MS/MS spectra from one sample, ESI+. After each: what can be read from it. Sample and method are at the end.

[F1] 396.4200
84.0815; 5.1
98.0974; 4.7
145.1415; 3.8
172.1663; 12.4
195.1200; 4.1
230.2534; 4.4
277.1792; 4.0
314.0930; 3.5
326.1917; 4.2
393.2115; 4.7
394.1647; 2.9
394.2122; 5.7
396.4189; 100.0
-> Best ion formula, uncertain: C26H54NO+. This scan alone may not settle the call. RT = 9.4 min

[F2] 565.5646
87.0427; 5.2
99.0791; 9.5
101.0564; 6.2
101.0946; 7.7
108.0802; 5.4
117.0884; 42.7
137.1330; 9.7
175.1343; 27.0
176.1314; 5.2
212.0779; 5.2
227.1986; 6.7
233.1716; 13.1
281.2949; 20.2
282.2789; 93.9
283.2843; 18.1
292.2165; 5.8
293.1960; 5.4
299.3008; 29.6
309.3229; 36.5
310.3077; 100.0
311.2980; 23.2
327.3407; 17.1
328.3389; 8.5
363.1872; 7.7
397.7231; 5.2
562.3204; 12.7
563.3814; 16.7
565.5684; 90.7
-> Best ion formula, uncertain: C36H73N2O2+. RT = 9.0 min

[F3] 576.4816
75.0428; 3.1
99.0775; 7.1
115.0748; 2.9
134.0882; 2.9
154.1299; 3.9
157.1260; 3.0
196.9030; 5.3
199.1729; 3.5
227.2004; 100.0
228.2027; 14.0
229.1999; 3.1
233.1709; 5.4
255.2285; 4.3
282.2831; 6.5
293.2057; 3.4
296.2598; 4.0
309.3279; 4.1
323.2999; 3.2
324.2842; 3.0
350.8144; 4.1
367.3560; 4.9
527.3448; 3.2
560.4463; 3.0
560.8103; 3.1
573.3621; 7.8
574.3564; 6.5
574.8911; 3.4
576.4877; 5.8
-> Best ion formula, uncertain: C32H66NO7+. Another ion of the same compound would help confirm this. RT = 9.2 min.
Peak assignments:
227.2004: C14H27O2+
367.3560: C24H47O2+
576.4877: C32H66NO7+ (precursor)

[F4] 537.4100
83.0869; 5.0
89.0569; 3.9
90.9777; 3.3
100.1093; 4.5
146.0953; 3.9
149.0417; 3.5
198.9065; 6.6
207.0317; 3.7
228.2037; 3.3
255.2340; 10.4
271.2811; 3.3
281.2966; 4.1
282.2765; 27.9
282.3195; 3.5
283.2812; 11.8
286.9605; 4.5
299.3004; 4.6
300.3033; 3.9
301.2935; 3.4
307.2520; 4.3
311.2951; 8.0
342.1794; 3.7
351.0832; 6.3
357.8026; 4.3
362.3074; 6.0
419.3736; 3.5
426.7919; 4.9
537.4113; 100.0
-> Small ions: 146.0953 C10H12N+. No confident formula. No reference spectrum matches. RT = 9.3 min

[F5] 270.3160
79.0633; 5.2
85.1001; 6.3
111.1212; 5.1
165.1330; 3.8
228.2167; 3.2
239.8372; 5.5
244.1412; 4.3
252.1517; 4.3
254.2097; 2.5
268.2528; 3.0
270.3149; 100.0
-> Best ion formula, uncertain: C18H40N+. RT = 9.1 min

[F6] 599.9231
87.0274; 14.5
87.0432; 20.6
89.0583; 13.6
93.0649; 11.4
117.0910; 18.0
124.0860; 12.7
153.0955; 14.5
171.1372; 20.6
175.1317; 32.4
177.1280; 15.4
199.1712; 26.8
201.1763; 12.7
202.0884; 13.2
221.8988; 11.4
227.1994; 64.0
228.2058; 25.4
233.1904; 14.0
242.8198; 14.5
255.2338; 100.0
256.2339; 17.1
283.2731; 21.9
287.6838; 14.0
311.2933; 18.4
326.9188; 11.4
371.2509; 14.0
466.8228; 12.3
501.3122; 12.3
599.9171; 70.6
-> Small ions: 124.0860 C6H10N3+, 117.0910 C6H13O2+, 87.0432 C4H7O2+. No confident formula. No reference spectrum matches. RT = 9.0 min

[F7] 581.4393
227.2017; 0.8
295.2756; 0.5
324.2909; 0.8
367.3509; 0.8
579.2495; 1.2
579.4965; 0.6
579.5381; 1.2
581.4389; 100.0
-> Best ion formula, uncertain: C32H62NaO7+. Another ion of the same compound would help confirm this. RT = 9.2 min

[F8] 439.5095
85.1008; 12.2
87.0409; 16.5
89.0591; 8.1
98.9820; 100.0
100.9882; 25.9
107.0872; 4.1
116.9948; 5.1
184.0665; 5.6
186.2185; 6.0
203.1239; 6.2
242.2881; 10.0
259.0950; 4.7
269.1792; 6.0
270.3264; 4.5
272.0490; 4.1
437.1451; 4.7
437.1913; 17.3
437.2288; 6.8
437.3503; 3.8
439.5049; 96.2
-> Small ions: 89.0591 C4H9O2+, 85.1008 C6H13+. No confident formula. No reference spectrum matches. RT = 9.3 min

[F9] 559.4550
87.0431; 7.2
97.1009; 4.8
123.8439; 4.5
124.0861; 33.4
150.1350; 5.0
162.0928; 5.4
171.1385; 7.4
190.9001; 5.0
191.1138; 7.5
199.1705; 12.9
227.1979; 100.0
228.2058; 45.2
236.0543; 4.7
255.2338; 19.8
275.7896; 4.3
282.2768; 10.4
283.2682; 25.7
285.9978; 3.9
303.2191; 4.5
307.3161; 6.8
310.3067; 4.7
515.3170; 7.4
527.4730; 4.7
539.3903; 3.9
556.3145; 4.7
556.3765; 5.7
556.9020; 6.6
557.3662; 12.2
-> Composition C32H63O7+; not identified further. This scan alone may not settle the call. Much of the strong signal is not assigned to this ion. RT = 9.2 min

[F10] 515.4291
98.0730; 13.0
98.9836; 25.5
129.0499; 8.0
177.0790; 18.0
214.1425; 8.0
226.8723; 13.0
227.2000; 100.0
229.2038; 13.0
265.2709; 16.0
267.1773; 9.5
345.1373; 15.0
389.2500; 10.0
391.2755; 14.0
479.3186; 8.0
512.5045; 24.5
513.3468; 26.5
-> Composition C30H59O6+; not identified further. This scan alone may not settle the call. RT = 9.3 min

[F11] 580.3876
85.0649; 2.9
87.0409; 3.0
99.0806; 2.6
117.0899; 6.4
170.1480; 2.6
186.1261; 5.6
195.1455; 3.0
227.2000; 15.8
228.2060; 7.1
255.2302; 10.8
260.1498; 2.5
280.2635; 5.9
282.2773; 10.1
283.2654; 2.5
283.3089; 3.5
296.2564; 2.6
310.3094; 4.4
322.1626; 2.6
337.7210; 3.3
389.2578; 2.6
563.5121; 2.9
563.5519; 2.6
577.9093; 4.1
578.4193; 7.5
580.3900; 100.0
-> Small ions: 99.0806 C6H11O+, 85.0649 C5H9O+. No confident formula. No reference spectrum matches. RT = 9.1 min

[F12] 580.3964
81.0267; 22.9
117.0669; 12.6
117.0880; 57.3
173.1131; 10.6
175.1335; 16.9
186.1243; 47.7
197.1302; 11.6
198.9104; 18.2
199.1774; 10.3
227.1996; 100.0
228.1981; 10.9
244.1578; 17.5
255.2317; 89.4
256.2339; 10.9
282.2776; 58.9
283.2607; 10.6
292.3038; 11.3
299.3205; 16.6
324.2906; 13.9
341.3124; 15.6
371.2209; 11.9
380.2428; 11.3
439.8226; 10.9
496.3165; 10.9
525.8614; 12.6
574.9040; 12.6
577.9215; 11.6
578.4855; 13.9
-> Best ion formula, uncertain: C29H59NO8P+. RT = 9.0 min.
Peak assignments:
175.1335: C9H19O3+
197.1302: C8H22O3P+
227.1996: C14H27O2+
255.2317: C16H31O2+
282.2776: C18H36NO+
324.2906: C20H38NO2+
496.3165: C27H47NO5P+ (loss of C2H12O3)

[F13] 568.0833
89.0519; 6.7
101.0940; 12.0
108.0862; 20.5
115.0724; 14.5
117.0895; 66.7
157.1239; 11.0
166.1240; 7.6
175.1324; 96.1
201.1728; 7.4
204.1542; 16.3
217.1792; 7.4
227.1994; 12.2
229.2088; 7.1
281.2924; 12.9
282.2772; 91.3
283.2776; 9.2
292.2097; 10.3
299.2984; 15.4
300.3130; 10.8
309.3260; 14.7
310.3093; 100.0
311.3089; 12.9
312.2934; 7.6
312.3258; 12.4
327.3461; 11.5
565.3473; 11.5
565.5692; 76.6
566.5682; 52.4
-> No confident formula. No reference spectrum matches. RT = 9.0 min

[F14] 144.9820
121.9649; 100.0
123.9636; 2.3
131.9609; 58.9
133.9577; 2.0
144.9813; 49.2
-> Likely inorganic or metal-containing ion. RT = 9.0 min

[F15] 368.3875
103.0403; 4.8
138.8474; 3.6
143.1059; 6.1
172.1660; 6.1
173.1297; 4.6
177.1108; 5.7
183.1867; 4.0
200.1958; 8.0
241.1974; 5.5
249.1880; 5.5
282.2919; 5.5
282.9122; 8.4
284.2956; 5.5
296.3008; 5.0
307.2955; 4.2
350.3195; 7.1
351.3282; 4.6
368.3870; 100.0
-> Best ion formula, uncertain: C24H50NO+. This scan alone may not settle the call. RT = 8.9 min

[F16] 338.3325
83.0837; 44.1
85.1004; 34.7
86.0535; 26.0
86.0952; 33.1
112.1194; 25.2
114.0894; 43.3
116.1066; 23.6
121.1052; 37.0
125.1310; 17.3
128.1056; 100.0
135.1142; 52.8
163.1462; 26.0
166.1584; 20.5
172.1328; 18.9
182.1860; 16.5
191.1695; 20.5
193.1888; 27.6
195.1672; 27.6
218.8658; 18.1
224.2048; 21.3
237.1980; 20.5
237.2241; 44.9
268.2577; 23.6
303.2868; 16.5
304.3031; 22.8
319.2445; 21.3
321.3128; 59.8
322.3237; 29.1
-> Small ions: 85.1004 C6H13+. No confident formula. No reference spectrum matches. RT = 9.2 min

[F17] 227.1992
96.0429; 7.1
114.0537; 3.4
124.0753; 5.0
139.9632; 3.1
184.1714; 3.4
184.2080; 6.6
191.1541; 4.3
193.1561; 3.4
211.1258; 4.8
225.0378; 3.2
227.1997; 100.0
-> Best ion formula, uncertain: C14H27O2+. This scan alone may not settle the call. RT = 9.0 min

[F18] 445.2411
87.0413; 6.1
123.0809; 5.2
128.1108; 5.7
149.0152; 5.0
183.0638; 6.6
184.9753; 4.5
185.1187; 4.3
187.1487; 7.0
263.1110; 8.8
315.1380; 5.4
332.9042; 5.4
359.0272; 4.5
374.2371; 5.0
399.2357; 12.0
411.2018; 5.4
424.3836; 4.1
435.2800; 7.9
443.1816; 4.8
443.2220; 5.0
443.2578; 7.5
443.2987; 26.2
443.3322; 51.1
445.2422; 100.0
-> Neutral losses: CH2O2 to 399.2357. Small ions: 123.0809 C8H11O+. No confident formula. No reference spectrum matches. RT = 9.4 min

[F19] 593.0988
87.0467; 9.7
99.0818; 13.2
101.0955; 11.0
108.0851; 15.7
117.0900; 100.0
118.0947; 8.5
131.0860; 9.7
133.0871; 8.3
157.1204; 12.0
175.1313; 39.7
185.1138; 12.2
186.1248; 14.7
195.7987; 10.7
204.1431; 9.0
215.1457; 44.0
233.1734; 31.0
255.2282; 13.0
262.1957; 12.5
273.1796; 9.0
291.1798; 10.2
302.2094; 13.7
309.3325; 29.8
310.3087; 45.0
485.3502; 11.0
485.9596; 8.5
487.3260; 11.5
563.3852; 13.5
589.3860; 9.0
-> Small ions: 131.0860 C10H11+. No confident formula. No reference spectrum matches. RT = 9.2 min

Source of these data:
Sample origin: Homo sapiens
MS platform: maXis impact HD
Study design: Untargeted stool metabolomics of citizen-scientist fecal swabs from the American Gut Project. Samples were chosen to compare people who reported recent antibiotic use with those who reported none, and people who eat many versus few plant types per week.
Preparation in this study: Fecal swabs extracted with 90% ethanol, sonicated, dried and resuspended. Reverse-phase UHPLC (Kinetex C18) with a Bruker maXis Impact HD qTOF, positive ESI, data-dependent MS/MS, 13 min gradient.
Extract: 90% ethanol-water
Material: stool (fecal swab)
Method: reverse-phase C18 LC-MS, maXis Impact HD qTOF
Title: American Gut Phase 1 - Metabolomics
MassIVE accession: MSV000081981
